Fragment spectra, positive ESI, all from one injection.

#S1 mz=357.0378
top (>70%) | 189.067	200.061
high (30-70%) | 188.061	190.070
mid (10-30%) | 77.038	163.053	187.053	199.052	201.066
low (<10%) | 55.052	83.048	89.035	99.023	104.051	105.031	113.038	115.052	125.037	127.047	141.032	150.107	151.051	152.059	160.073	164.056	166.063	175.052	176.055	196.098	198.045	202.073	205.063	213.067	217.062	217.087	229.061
Ion formula probably C21H9O6+. Much of the strong signal is not assigned to this ion. Retention time: 1.5 min.

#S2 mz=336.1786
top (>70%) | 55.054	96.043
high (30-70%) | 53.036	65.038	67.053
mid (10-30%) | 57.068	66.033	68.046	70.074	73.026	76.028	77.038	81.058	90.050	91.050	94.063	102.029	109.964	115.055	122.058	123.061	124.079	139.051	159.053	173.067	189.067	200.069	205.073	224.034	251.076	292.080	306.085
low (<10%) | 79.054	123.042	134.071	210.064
Low-mass fragments fit 79.054 C6H7+, 55.054 C4H7+. Retention time: 1.6 min.

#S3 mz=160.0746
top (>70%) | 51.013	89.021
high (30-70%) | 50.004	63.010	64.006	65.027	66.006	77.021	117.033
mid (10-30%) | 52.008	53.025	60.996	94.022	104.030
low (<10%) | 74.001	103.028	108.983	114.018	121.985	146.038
Ion formula probably C10H10NO+. This scan alone may not settle the call. Much of the strong signal is not assigned to this ion. Retention time: 1.5 min.

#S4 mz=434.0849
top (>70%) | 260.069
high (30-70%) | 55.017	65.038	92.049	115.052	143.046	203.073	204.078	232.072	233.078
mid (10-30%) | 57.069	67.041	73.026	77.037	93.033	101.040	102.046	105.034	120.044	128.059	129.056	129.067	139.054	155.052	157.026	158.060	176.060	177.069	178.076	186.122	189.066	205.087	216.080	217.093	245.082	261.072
Low-mass fragments fit 57.069 C4H9+, 55.017 C3H3O+. Tentative formulas, best first: C15H20N3O10S+, score 0.20. Retention time: 1.5 min.

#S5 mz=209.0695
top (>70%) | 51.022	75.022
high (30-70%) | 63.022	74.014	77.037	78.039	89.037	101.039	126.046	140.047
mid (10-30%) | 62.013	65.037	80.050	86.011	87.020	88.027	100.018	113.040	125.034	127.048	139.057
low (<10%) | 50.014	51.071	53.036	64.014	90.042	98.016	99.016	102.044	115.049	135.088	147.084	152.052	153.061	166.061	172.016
Low-mass fragments fit 80.050 C5H6N+. Tentative formulas, best first: C13H9N2O+, score 0.80. The first would be C13H8N2O as [M+H]+. Retention time: 1.7 min.

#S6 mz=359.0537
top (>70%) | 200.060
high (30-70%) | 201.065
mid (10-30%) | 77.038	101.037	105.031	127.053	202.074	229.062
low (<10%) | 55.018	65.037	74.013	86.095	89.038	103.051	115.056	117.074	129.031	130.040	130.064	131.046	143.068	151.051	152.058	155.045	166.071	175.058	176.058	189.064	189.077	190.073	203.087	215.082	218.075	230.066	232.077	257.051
Tentative formulas, best first: C13H15N2O8S+, score 0.49. Retention time: 1.7 min.

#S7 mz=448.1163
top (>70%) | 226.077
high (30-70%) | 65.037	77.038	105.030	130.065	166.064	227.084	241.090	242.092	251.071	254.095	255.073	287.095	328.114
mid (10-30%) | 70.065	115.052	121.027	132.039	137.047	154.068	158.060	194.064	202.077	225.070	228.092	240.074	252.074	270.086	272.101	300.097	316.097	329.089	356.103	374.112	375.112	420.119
Losses from the precursor: CO to 420.119. Low-mass fragments fit 70.065 C4H8N+. Tentative formulas, best first: C19H23NNaO10+, score 0.09. Retention time: 1.5 min.

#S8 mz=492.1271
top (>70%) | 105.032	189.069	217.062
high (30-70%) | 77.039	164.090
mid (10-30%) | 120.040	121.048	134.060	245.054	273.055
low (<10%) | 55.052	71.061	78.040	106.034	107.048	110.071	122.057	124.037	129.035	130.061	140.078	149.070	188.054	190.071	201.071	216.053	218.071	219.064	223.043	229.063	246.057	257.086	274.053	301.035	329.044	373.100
Low-mass fragments fit 77.039 C6H5+, 71.061 C3H7N2+. Tentative formulas, best first: C26H22NO9+, score 0.31. Retention time: 1.5 min.

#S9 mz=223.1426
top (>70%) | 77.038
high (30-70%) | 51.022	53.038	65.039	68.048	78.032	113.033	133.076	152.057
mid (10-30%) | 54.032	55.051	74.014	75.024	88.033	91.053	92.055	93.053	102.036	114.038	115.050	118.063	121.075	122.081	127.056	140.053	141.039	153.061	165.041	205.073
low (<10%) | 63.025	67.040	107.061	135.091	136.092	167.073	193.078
Ion formula probably C12H19N2O2+. This scan alone may not settle the call. (p = 0.69). Retention time: 1.6 min.

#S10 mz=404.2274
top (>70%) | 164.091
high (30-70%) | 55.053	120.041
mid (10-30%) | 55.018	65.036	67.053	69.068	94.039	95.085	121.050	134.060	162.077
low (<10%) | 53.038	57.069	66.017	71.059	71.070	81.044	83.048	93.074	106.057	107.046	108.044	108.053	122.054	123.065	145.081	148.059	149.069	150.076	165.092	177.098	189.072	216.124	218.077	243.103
Low-mass fragments fit 69.068 C5H9+, 55.053 C4H7+, 55.018 C3H3O+. Retention time: 1.6 min.

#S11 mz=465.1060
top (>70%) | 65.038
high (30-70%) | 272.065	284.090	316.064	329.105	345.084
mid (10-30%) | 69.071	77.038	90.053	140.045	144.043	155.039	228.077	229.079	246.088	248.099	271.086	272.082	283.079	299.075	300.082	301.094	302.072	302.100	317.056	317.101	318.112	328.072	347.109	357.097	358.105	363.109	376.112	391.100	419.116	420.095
Low-mass fragments fit 69.071 C5H9+. Tentative formulas, best first: C19H21N4O8S+, score 0.10. Retention time: 1.4 min.

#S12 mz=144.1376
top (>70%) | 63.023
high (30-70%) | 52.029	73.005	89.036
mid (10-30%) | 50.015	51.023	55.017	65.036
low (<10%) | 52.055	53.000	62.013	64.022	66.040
Ion formula probably C8H18NO+. Retention time: 1.6 min.

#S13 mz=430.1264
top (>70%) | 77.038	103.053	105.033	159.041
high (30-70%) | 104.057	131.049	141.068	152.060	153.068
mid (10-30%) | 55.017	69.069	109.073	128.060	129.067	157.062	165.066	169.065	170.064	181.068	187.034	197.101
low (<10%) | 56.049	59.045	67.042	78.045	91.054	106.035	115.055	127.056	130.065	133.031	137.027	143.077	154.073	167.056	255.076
Low-mass fragments fit 115.055 C9H7+, 69.069 C5H9+, 55.017 C3H3O+. Tentative formulas, best first: C17H24N3O8S+, score 0.16. Retention time: 1.4 min.

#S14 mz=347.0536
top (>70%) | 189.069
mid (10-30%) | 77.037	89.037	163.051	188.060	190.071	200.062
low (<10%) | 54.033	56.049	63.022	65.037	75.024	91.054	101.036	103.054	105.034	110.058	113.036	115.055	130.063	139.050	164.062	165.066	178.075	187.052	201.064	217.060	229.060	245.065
Tentative formulas, best first: C12H15N2O8S+, score 0.54. The first would be C12H14N2O8S as [M+H]+. Retention time: 1.7 min.

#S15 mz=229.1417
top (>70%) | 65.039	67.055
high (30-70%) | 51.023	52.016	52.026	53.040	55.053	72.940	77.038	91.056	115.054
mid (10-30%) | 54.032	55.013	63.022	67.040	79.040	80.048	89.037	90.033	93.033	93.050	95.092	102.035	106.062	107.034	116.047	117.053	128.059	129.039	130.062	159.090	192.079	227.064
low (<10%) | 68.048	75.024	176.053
Low-mass fragments fit 67.055 C5H7+, 65.039 C5H5+, 55.053 C4H7+. Retention time: 1.4 min.

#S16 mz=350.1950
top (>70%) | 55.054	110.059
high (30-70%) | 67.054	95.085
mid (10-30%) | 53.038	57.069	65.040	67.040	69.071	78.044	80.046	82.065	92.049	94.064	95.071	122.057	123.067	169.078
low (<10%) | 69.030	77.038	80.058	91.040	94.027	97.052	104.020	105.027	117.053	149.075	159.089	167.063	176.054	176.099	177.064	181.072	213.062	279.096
Low-mass fragments fit 82.065 C5H8N+, 57.069 C4H9+, 55.054 C4H7+. Retention time: 1.6 min.

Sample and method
Sample origin: Antarctic bacteria
Instrument: Agilent QTOF
Study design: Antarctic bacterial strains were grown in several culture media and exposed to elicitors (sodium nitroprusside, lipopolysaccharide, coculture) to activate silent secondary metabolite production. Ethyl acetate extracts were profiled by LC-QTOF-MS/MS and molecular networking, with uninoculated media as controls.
Medium: YES
Data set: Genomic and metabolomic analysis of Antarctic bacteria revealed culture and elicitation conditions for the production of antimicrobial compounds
